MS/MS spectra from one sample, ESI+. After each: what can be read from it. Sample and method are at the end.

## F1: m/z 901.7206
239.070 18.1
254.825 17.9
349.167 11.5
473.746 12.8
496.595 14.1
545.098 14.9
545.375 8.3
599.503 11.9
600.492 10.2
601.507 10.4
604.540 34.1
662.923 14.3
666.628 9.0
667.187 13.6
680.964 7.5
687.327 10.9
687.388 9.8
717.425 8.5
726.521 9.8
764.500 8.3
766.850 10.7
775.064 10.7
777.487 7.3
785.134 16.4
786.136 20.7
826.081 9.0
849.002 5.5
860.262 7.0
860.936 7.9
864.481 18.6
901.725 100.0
Ion formula probably C57H98NaO6+. A better scan would help confirm this. Observed at 8.4 min.

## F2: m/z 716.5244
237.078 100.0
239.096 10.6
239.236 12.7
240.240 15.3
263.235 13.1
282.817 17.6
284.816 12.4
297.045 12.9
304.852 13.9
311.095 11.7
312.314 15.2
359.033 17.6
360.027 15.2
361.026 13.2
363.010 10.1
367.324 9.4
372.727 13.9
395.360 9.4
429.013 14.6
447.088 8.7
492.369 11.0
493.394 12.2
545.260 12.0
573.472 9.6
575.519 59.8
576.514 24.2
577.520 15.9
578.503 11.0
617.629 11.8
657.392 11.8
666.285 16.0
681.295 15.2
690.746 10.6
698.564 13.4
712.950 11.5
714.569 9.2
Composition C39H75NO8P+; not identified further. A better scan would help confirm this. Observed at 9.4 min.

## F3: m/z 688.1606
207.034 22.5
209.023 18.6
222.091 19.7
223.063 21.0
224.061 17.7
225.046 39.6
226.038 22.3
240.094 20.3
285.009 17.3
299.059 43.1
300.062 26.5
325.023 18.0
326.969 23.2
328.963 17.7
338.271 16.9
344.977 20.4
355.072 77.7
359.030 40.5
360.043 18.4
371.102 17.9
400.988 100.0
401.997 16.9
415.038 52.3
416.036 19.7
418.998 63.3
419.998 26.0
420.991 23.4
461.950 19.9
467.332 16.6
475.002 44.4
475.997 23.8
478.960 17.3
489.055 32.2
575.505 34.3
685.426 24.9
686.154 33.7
Tentative formulas, best first: C30H30N3O16+ (82% of fragment height). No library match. Observed at 9.5 min.

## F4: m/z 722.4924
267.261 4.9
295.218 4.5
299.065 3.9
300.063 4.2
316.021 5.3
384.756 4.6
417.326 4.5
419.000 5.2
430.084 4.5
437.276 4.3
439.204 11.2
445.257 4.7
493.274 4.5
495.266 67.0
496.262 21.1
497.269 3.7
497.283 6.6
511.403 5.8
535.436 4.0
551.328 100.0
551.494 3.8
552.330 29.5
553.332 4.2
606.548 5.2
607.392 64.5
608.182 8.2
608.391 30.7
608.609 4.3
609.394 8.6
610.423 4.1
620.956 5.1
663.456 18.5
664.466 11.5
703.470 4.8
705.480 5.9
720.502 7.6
Tentative formulas, best first: C51H64NO2+ (66% of fragment height). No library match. Observed at 9.9 min.

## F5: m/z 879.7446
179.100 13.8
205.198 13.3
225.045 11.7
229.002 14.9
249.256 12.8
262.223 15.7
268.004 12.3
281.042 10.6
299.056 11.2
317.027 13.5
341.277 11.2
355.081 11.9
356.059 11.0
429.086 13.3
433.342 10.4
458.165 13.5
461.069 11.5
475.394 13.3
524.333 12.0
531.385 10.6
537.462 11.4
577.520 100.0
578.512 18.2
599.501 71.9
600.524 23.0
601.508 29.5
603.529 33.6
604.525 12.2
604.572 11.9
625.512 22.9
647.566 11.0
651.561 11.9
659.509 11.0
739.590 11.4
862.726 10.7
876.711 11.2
Ion formula probably C57H99O6+. Observed at 10.1 min.

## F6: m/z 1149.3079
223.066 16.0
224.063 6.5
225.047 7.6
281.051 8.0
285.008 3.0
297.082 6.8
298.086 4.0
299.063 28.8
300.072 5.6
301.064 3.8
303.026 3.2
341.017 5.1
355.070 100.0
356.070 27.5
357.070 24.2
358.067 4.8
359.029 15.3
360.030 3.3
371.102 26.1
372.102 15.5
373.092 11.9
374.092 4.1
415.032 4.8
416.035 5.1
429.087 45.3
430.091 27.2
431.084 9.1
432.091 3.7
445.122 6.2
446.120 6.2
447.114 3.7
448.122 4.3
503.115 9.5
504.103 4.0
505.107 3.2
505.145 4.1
Reads as siloxane background ion. Observed at 11.6 min.

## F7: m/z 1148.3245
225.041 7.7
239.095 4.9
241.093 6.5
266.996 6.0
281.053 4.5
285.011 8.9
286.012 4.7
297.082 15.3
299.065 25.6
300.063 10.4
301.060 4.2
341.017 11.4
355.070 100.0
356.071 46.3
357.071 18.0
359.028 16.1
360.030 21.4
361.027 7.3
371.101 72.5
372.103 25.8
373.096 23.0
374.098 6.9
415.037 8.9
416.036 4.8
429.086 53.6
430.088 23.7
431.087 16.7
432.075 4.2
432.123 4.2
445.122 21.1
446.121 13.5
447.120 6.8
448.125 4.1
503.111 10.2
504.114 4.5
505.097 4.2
Reads as siloxane background ion. Observed at 12.0 min.

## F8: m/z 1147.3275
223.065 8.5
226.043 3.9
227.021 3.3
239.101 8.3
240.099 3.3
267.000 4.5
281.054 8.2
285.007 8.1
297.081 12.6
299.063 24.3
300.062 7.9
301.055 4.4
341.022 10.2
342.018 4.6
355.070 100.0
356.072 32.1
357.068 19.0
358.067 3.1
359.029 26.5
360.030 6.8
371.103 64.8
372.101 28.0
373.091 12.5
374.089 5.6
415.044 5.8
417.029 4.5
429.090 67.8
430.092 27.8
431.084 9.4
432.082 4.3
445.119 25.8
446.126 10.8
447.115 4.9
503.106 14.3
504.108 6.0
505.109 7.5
Reads as siloxane background ion. Observed at 12.0 min.

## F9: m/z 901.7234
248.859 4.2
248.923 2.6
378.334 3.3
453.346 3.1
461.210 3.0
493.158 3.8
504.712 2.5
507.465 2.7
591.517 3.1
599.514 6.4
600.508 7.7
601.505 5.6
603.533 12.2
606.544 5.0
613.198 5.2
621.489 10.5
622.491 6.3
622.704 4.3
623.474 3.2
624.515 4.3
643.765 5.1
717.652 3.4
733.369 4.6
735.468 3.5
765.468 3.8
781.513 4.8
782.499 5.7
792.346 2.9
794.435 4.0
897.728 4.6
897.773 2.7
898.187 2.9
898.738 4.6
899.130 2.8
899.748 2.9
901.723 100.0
Ion formula probably C57H98NaO6+. Observed at 12.1 min.

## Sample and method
MS platform: maXis
Study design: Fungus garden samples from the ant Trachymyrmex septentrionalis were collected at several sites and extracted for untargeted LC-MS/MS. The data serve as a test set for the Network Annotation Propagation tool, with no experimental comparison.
Run details: run type: blank; method: C18 reversed phase, ESI, maXis Q-TOF
Study: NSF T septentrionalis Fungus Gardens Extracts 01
